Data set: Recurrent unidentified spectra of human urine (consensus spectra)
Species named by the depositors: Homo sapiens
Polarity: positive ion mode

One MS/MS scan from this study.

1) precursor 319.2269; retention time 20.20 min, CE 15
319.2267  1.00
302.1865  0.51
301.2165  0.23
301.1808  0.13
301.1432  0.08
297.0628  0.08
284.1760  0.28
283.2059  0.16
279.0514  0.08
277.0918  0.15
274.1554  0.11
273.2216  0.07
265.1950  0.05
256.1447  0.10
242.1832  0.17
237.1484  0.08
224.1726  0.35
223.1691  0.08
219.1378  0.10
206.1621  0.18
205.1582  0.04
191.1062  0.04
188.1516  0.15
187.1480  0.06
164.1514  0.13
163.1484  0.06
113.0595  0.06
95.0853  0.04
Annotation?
Ion formula C20H31O3+; adduct and structure open.
